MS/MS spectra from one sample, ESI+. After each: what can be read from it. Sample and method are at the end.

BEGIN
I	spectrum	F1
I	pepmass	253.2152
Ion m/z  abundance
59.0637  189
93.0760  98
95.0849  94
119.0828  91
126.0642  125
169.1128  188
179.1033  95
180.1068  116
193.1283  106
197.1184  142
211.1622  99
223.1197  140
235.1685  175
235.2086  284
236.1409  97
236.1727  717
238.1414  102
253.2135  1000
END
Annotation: Ion formula probably C16H29O2+. Elutes at 308 s.

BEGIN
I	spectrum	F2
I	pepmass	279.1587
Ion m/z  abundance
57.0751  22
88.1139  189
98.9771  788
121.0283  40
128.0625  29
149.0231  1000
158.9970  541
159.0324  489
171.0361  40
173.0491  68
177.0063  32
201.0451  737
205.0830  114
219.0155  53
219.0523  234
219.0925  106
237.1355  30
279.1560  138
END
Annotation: Probably not a sample metabolite as such: calcium adduct ion, CaC10H27N2O4+. (p = 0.73). Elutes at 350 s.

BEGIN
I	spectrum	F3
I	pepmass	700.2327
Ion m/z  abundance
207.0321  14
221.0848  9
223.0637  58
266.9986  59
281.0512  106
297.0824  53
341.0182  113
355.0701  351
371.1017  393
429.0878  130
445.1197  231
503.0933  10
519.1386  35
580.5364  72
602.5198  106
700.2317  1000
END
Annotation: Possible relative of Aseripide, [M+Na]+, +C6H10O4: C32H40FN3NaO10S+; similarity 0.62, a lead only. Elutes at 406 s.

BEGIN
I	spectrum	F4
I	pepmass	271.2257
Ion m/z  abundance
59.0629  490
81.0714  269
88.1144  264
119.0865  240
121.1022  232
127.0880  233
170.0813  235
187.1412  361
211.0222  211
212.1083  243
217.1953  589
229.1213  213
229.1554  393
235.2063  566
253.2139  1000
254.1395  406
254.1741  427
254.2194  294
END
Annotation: Neutral losses: H2O to 253.2139, 2 H2O to 235.2063, 3 H2O to 217.1953. Elutes at 320 s.

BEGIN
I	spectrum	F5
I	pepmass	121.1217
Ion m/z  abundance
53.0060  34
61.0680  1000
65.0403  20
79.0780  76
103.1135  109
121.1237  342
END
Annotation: Ion formula probably C6H17O2+. Much of the strong signal is not assigned to this ion. Elutes at 353 s.

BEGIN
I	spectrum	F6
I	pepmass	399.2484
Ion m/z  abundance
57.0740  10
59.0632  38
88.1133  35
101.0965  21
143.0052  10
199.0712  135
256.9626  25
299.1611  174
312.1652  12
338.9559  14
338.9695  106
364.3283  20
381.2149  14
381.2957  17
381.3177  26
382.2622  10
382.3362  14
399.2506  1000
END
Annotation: Likely Tri(butoxyethyl)phosphate, CCCCOCCOP(=O)(OCCOCCCC)OCCOCCCC (C18H39O7P, [M+H]+). A better scan would help confirm this. (p = 0.89). Elutes at 380 s.
Ranked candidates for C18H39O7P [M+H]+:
  0.89 Tri(butoxyethyl)phosphate, CCCCOCCOP(=O)(OCCOCCCC)OCCOCCCC
  0.11 not listed
Assigned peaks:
  101.0965 C6H13O+ (piece *CCOCCCC)
  199.0712 C6H16O5P+
  299.1611 C12H28O6P+ (piece *OP(=O)(OCCOCCCC)OCCOCCCC)
  399.2506 precursor

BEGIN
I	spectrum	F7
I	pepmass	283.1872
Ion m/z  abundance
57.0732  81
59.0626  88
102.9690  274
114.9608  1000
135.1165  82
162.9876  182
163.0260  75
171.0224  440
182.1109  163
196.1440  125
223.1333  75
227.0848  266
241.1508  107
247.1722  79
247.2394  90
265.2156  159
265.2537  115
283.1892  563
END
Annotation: No confident match or formula. Elutes at 334 s.

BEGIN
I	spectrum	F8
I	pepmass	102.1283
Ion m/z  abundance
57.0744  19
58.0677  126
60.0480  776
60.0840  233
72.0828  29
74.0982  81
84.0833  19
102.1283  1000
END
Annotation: Ion formula probably C6H16N+. Much of the strong signal is not assigned to this ion. Elutes at 395 s.

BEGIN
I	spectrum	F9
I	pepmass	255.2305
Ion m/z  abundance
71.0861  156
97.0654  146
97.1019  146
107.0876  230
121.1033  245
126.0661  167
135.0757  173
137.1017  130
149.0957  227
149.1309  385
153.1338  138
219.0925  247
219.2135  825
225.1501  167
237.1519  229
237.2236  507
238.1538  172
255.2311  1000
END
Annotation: Composition C16H31O2+; not identified further. Elutes at 375 s.

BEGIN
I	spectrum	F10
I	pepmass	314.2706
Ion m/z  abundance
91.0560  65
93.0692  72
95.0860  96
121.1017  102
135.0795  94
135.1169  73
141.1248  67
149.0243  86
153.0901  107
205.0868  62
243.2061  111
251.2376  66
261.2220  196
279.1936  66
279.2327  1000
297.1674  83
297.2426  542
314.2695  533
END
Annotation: Ion C18H36NO3+, likely [M+NH4]+ of C18H32O3; structure open. (p = 0.83). Elutes at 401 s.
Assigned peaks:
  93.0692 C7H9+
  95.0860 C7H11+
  121.1017 C9H13+
  135.0795 C9H11O+
  135.1169 C10H15+
  153.0901 C9H13O2+
  251.2376 C17H31O+ (CH5NO2 lost)
  261.2220 C18H29O+ (2 H2O + NH3 lost)
  279.2327 C18H31O2+ (H2O + NH3 lost)
  297.2426 C18H33O3+ (NH3 lost)
  314.2695 precursor

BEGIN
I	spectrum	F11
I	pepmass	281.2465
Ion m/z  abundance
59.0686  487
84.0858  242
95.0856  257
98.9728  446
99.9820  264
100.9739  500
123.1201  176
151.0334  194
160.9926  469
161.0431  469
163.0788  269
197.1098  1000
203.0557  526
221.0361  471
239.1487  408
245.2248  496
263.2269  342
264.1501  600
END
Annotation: Neutral losses: 2 H2O to 245.2248. Low-mass fragments fit 95.0856 C7H11+. Elutes at 350 s.

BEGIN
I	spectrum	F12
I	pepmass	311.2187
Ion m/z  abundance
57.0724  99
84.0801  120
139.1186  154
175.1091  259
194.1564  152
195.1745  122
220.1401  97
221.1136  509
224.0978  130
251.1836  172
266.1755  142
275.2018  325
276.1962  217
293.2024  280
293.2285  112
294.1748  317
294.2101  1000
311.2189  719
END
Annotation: Low-mass fragments fit 84.0801 C5H10N+. Elutes at 396 s.

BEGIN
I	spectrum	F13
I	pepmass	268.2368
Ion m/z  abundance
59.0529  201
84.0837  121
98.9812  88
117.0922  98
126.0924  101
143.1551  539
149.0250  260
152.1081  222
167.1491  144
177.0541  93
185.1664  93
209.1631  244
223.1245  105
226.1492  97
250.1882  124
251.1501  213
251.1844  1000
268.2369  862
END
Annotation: Neutral losses: C3H9N to 209.1631. Low-mass fragments fit 143.1551 C8H19N2+. Elutes at 411 s.

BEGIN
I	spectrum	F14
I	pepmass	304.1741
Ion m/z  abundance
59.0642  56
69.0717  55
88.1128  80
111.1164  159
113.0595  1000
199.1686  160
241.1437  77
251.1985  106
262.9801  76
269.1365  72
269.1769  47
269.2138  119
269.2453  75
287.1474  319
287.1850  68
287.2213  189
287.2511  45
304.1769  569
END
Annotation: [M+NH4]+ of C14H22O6; a weak lead is C=C(C)C(=O)OCCOCCOCCOC(=O)C(=C)C or something close to it. (p = 0.50). Elutes at 355 s.
Ranked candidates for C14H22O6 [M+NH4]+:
  0.36 C=C(C)C(=O)OCCOCCOCCOC(=O)C(=C)C
  0.64 not listed
Assigned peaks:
  111.1164 C8H15+
  113.0595 C6H9O2+
  199.1686 C12H23O2+
  241.1437 C13H21O4+ (CH5NO2 lost)
  269.1365 C14H21O5+ (H2O + NH3 lost)
  287.1474 C14H23O6+ (NH3 lost)
  304.1769 precursor

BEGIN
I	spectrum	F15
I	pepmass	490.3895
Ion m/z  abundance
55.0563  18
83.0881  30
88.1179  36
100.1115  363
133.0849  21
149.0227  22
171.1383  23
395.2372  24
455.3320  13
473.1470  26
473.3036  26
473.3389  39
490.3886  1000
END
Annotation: Formula candidates: C30H52NO4+ (score 0.38, explains 45%); C27H56NO4S+ (score 0.09, explains 45%). Low-mass fragments fit 100.1115 C6H14N+. Elutes at 339 s.

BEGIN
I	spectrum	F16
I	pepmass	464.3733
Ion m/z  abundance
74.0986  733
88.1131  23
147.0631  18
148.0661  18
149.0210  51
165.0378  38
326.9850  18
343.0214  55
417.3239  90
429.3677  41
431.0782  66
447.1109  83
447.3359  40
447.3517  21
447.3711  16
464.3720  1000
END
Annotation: Ion formula probably C28H50NO4+. A better scan would help confirm this. Elutes at 376 s.

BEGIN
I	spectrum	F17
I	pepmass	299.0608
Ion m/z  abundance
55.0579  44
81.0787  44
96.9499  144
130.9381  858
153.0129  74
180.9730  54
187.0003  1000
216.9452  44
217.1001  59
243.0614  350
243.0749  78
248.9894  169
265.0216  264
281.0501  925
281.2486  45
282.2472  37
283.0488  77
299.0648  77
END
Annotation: Likely siloxane background ion. (p = 0.95). Elutes at 316 s.

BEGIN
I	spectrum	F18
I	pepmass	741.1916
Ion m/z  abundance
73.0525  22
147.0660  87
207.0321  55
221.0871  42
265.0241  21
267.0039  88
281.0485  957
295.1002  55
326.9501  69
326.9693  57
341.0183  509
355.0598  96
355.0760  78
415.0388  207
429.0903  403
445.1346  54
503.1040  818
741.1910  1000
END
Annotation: Likely siloxane background ion. (p = 0.95). Elutes at 328 s.

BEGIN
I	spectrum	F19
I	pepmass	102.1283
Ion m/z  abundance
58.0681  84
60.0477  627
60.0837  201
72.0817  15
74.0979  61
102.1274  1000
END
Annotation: Ion formula probably C6H16N+. Elutes at 315 s.

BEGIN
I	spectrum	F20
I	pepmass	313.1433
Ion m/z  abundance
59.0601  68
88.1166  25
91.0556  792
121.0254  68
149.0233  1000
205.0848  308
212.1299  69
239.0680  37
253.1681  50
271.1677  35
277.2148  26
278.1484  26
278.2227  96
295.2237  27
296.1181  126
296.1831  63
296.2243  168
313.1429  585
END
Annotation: Neutral losses: NH3 to 296.1181. Low-mass fragments fit 59.0601 C2H7N2+. Elutes at 350 s.

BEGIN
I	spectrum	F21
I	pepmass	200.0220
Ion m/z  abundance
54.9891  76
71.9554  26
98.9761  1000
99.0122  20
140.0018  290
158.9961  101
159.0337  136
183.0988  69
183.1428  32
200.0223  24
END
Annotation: Probably not a sample metabolite as such: calcium adduct ion, CaC6H10NO4+. (p = 0.80). Elutes at 417 s.

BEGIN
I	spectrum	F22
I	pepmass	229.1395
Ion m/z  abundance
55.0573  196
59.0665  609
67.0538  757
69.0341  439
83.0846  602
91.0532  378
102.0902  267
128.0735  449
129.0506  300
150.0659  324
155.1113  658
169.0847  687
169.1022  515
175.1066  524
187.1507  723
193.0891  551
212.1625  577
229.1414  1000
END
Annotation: Neutral losses: 3 H2O to 175.1066. Low-mass fragments fit 69.0341 C4H5O+. Elutes at 398 s.

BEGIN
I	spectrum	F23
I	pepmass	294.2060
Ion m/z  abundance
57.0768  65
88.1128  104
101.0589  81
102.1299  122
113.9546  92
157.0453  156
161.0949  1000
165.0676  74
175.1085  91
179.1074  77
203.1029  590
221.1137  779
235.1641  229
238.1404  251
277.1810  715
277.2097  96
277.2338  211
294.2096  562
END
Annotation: Neutral losses: NH3 to 277.1810. Low-mass fragments fit 88.1128 C5H14N+. Elutes at 398 s.

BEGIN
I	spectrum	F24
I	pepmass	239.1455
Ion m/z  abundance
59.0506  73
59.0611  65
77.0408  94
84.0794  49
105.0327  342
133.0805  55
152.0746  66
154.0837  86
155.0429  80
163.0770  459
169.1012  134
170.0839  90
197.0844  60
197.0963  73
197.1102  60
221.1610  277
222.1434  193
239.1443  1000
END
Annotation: Low-mass fragments fit 84.0794 C5H10N+. Elutes at 379 s.

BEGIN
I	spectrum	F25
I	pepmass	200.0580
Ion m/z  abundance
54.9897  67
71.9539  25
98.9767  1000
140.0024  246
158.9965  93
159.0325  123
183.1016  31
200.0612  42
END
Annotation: Probably not a sample metabolite as such: calcium adduct ion, CaC7H14NO3+. (p = 0.58). Elutes at 354 s.

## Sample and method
Sample: run type: standard; material: standard lipid mix
Study: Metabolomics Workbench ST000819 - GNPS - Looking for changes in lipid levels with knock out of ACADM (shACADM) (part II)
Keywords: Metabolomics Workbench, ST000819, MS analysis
